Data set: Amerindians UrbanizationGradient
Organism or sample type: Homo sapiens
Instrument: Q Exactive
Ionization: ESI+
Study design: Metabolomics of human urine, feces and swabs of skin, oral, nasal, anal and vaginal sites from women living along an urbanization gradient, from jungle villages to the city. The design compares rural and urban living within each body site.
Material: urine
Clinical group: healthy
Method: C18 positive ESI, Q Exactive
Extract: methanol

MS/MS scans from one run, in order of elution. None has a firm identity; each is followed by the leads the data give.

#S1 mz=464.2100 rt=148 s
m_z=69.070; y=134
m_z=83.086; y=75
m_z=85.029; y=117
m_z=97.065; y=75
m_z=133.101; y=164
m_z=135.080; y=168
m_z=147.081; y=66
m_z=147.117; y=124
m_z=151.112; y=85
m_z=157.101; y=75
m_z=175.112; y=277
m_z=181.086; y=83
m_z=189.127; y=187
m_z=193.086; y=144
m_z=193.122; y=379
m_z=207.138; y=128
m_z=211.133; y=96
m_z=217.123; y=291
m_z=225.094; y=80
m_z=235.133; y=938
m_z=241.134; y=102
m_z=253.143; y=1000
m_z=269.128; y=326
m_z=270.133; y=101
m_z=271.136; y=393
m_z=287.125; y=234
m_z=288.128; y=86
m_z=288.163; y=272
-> Low-mass fragments fit 157.101 C12H13+, 147.117 C11H15+, 133.101 C10H13+, 85.029 C4H5O2+, 83.086 C6H11+, 69.070 C5H9+.

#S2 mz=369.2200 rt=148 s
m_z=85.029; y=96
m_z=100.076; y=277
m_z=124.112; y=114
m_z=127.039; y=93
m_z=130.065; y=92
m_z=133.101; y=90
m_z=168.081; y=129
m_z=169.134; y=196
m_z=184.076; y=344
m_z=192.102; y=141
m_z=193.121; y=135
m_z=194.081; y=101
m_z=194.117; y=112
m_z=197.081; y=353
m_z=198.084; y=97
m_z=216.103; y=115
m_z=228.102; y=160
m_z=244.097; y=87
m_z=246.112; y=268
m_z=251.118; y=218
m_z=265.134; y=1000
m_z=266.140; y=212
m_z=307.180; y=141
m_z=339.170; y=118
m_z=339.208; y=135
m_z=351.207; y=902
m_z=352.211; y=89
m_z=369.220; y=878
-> Low-mass fragments fit 133.101 C10H13+, 130.065 C9H8N+, 124.112 C8H14N+, 85.029 C4H5O2+.

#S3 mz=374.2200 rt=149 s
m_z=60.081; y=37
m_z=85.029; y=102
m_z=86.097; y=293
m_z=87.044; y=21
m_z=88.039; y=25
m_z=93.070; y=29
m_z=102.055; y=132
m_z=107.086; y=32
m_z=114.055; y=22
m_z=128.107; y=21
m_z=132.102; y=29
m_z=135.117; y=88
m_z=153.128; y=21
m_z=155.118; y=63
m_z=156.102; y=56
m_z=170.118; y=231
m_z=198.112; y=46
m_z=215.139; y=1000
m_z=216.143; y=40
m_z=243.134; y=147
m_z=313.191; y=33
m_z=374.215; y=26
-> Low-mass fragments fit 135.117 C10H15+, 102.055 C4H8NO2+, 86.097 C5H12N+, 85.029 C4H5O2+. Often a marker: 86.097 (leucine or isoleucine immonium); isomers are possible.

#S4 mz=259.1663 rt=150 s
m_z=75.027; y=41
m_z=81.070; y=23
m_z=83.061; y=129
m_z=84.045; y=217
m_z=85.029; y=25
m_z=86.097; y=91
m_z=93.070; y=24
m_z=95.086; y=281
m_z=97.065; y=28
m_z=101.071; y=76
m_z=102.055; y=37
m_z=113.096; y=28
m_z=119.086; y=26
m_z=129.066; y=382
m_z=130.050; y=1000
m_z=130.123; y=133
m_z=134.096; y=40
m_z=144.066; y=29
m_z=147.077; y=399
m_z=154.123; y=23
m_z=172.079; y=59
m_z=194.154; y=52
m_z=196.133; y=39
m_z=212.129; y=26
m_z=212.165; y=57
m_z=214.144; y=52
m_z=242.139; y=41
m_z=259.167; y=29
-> [M+H]+ of C12H22N2O4; a weak lead is 4-methylhexanoylglutamine, CCC(C)CCC(=O)NC(CCC(N)=O)C(=O)O or something close to it. Class: Carboxylic acids and derivatives. Estimated probability 0.52.
Candidates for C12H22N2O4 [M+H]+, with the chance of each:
Gln-C7:0, CCCCCCC(=O)NC(CCC(N)=O)C(=O)O (0.30)
4-methylhexanoylglutamine, CCC(C)CCC(=O)NC(CCC(N)=O)C(=O)O (0.14)
CC(C)CCCC(=O)NC(CCC(N)=O)C(=O)O (in silico) (0.04)
other (0.52)
Peak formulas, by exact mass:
259.167 C12H23N2O4+ (precursor)
242.139 C12H20NO4+
214.144 C11H20NO3+
147.077 C5H11N2O3+
130.123 C7H16NO+
130.050 C5H8NO3+
129.066 C5H9N2O2+
101.071 C4H9N2O+
95.086 C7H11+
86.097 C5H12N+
84.045 C4H6NO+
83.061 C4H7N2+

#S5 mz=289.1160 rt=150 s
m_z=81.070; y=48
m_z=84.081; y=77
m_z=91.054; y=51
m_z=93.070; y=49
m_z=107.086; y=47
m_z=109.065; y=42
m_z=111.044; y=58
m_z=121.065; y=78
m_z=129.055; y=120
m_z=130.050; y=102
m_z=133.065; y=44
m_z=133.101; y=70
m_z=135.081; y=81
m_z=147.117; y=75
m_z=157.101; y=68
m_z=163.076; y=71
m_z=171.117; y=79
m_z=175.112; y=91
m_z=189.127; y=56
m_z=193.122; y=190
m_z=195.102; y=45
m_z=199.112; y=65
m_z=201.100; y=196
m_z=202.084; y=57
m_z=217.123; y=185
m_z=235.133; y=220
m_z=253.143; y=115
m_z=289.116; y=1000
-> Tentative composition C13H18N2NaO4+. Another ion of the same compound would help confirm this. Estimated probability 0.88.
Peak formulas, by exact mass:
289.116 C13H18N2NaO4+ (precursor)
202.084 C10H13NNaO2+
201.100 C10H14N2NaO+
195.102 C11H15O3+
193.122 C12H17O2+
175.112 C12H15O+
163.076 C10H11O2+
157.101 C12H13+
147.117 C11H15+
135.081 C9H11O+
133.101 C10H13+
133.065 C9H9O+
130.050 C5H8NO3+
129.055 C6H9O3+
121.065 C8H9O+
111.044 C6H7O2+
109.065 C7H9O+
107.086 C8H11+
93.070 C7H9+
91.054 C7H7+
84.081 C5H10N+
81.070 C6H9+

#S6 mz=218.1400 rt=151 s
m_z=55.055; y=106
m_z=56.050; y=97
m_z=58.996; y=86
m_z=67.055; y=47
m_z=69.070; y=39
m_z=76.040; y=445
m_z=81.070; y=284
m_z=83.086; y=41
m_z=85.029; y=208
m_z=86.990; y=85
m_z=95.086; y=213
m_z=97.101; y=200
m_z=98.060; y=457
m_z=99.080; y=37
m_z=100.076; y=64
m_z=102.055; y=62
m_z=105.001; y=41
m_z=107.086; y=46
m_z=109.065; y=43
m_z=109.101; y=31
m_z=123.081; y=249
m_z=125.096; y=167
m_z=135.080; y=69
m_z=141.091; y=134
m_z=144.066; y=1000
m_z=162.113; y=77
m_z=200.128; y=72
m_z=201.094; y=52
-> The ion is C10H20NO4+. Class: Carboxylic acids and derivatives. A better scan would help confirm this. Estimated probability 0.93.
Peak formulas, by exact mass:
200.128 C10H18NO3+
162.113 C7H16NO3+
144.066 C6H10NO3+
141.091 C8H13O2+
135.080 C9H11O+
125.096 C8H13O+
123.081 C8H11O+
109.065 C7H9O+
107.086 C8H11+
102.055 C4H8NO2+
100.076 C5H10NO+
98.060 C5H8NO+
97.101 C7H13+
95.086 C7H11+
85.029 C4H5O2+
83.086 C6H11+
81.070 C6H9+
76.040 C2H6NO2+
67.055 C5H7+
56.050 C3H6N+
55.055 C4H7+

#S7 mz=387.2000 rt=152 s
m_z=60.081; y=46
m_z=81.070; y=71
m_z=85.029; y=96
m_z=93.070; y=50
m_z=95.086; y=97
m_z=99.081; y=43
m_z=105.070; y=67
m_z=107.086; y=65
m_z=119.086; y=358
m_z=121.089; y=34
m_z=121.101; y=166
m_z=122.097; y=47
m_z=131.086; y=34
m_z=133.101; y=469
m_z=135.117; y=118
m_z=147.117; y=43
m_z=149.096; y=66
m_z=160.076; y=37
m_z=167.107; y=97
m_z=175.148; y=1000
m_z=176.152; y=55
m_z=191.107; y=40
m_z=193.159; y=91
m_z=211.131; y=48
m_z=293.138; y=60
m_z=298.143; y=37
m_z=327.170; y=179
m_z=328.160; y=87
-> Likely formula C19H30O8 ([M+H]+, ion C19H31O8+). Estimated probability 0.80.
Peak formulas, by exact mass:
293.138 C16H21O5+
193.159 C13H21O+
191.107 C12H15O2+
175.148 C13H19+
167.107 C10H15O2+
149.096 C10H13O+
147.117 C11H15+
135.117 C10H15+
133.101 C10H13+
121.101 C9H13+
119.086 C9H11+
107.086 C8H11+
105.070 C8H9+
99.081 C6H11O+
95.086 C7H11+
93.070 C7H9+
85.029 C4H5O2+
81.070 C6H9+

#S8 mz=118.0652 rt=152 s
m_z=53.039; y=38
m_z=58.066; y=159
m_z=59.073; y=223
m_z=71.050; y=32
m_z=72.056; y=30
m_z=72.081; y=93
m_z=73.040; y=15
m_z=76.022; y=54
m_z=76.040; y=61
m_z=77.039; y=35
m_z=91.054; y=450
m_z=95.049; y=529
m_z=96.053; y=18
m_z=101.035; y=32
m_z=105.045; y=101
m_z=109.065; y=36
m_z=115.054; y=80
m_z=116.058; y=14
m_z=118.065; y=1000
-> The ion is C8H8N+.

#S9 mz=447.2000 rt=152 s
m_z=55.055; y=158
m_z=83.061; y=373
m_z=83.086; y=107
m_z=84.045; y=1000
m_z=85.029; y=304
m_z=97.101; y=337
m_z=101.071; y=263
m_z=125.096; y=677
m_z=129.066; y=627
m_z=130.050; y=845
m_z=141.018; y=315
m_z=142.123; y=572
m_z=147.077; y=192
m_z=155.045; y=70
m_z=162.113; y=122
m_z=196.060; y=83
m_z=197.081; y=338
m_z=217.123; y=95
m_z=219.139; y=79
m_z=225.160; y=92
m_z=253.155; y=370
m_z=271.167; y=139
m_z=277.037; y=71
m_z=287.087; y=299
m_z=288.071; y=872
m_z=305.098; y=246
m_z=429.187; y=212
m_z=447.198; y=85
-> Tentative composition C19H31N2O10+. Estimated probability 0.77.
Peak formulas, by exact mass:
447.198 C19H31N2O10+ (precursor)
429.187 C19H29N2O9+
305.098 C11H17N2O8+
288.071 C11H14NO8+
287.087 C11H15N2O7+
271.167 C13H23N2O4+
253.155 C13H21N2O3+
225.160 C12H21N2O2+
219.139 C14H19O2+
217.123 C14H17O2+
197.081 C10H13O4+
196.060 C9H10NO4+
162.113 C7H16NO3+
155.045 C6H7N2O3+
147.077 C5H11N2O3+
142.123 C8H16NO+
141.018 C6H5O4+
130.050 C5H8NO3+
129.066 C5H9N2O2+
125.096 C8H13O+
101.071 C4H9N2O+
97.101 C7H13+
85.029 C4H5O2+
84.045 C4H6NO+
83.086 C6H11+
83.061 C4H7N2+
55.055 C4H7+

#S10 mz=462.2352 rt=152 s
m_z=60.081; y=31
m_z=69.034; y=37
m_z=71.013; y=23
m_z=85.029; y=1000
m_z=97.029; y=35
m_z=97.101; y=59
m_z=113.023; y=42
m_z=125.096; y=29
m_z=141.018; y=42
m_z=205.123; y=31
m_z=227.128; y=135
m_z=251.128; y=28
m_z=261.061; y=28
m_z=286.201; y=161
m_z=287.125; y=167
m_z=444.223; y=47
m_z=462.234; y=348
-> Likely formula C21H35NO10 ([M+H]+, ion C21H36NO10+). Class: Fatty Acyls. Estimated probability 0.84.
Peak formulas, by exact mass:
462.234 C21H36NO10+ (precursor)
444.223 C21H34NO9+
286.201 C15H28NO4+
227.128 C12H19O4+
141.018 C6H5O4+
113.023 C5H5O3+
97.101 C7H13+
85.029 C4H5O2+

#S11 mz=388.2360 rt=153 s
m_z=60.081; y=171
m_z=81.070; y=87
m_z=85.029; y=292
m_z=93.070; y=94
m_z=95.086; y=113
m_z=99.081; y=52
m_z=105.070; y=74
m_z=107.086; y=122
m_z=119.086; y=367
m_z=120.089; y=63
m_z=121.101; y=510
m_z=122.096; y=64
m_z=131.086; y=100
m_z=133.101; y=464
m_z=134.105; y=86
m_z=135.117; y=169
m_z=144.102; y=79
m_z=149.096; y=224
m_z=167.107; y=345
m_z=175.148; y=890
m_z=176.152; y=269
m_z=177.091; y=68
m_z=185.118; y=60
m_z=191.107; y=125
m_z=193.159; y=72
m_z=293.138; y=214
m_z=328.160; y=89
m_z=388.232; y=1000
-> Tentatively the lipid CAR 12:2;O3 (C19H33NO7, [M+H]+). Estimated probability 0.55.
Peak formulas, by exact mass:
388.232 C19H34NO7+ (precursor)
293.138 C16H21O5+
193.159 C13H21O+
191.107 C12H15O2+
185.118 C10H17O3+
177.091 C11H13O2+
175.148 C13H19+
167.107 C10H15O2+
149.096 C10H13O+
144.102 C7H14NO2+
135.117 C10H15+
133.101 C10H13+
131.086 C10H11+
122.096 C8H12N+
121.101 C9H13+
119.086 C9H11+
107.086 C8H11+
105.070 C8H9+
99.081 C6H11O+
95.086 C7H11+
93.070 C7H9+
85.029 C4H5O2+
81.070 C6H9+
60.081 C3H10N+

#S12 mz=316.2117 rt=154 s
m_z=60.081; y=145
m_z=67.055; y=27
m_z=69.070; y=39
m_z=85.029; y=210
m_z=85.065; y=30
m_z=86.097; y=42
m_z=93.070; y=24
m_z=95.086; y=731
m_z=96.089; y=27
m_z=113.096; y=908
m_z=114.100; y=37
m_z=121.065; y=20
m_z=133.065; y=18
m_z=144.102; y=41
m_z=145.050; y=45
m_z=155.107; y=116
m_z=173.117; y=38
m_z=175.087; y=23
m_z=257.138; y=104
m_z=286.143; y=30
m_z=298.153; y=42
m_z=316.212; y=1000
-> Likely formula C16H29NO5 ([M+H]+, ion C16H30NO5+). Estimated probability 0.89.
Peak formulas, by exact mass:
316.212 C16H30NO5+ (precursor)
257.138 C13H21O5+
173.117 C9H17O3+
155.107 C9H15O2+
145.050 C6H9O4+
144.102 C7H14NO2+
113.096 C7H13O+
95.086 C7H11+
86.097 C5H12N+
85.029 C4H5O2+
69.070 C5H9+
60.081 C3H10N+

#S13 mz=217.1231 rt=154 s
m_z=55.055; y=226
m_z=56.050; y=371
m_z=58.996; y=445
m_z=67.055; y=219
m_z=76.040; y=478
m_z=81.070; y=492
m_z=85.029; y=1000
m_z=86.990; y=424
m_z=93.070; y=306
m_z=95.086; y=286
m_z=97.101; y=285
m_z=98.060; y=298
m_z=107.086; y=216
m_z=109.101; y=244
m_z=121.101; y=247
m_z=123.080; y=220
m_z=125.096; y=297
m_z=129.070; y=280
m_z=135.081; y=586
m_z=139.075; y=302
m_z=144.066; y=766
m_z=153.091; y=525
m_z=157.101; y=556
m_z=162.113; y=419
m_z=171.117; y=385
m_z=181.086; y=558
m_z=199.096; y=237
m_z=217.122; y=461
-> The ion is C14H17O2+. A better scan would help confirm this. Estimated probability 0.95.
Peak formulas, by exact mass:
217.122 C14H17O2+ (precursor)
171.117 C13H15+
157.101 C12H13+
153.091 C9H13O2+
139.075 C8H11O2+
135.081 C9H11O+
129.070 C10H9+
125.096 C8H13O+
123.080 C8H11O+
121.101 C9H13+
109.101 C8H13+
107.086 C8H11+
97.101 C7H13+
95.086 C7H11+
93.070 C7H9+
85.029 C4H5O2+
81.070 C6H9+
67.055 C5H7+
55.055 C4H7+

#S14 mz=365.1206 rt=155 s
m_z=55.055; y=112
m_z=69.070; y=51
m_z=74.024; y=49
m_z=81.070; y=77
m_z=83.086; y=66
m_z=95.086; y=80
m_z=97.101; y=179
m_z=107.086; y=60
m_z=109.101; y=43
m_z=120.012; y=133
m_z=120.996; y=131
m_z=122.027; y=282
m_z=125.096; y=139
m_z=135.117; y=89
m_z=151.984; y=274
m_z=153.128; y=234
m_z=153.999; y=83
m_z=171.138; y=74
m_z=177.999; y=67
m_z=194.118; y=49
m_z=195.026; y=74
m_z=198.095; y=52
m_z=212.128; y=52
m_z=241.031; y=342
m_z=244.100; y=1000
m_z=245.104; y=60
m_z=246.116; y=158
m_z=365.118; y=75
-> Likely formula C14H24N2O5S2 ([M+H]+, ion C14H25N2O5S2+). Estimated probability 0.78.
Peak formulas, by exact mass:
365.118 C14H25N2O5S2+ (precursor)
246.116 C11H20NO3S+
244.100 C11H18NO3S+
241.031 C6H13N2O4S2+
212.128 C11H18NO3+
198.095 C10H16NOS+
194.118 C11H16NO2+
177.999 C5H8NO2S2+
171.138 C10H19O2+
153.999 C3H8NO2S2+
153.128 C10H17O+
151.984 C3H6NO2S2+
135.117 C10H15+
125.096 C8H13O+
122.027 C3H8NO2S+
120.996 C3H5O3S+
120.012 C3H6NO2S+
109.101 C8H13+
107.086 C8H11+
97.101 C7H13+
95.086 C7H11+
83.086 C6H11+
81.070 C6H9+
74.024 C2H4NO2+
69.070 C5H9+
55.055 C4H7+

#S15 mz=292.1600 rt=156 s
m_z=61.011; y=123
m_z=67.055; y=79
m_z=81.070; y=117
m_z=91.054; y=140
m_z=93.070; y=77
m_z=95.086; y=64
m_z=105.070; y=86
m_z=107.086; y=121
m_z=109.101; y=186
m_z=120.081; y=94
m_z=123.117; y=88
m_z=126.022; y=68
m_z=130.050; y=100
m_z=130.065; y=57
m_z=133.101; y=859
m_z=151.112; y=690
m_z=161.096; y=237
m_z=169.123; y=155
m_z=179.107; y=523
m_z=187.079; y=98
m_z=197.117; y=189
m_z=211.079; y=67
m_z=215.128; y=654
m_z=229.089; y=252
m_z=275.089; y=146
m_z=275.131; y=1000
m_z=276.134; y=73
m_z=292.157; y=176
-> Likely formula C13H22O4S ([M+NH4]+, ion C13H26NO4S+). Estimated probability 0.79.
Peak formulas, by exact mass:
292.157 C13H26NO4S+ (precursor)
275.131 C13H23O4S+
229.089 C11H17O3S+
215.128 C11H19O4+
211.079 C11H15O2S+
197.117 C11H17O3+
187.079 C9H15O2S+
179.107 C11H15O2+
169.123 C10H17O2+
161.096 C11H13O+
151.112 C10H15O+
133.101 C10H13+
123.117 C9H15+
109.101 C8H13+
107.086 C8H11+
105.070 C8H9+
95.086 C7H11+
93.070 C7H9+
91.054 C7H7+
81.070 C6H9+
67.055 C5H7+
61.011 C2H5S+
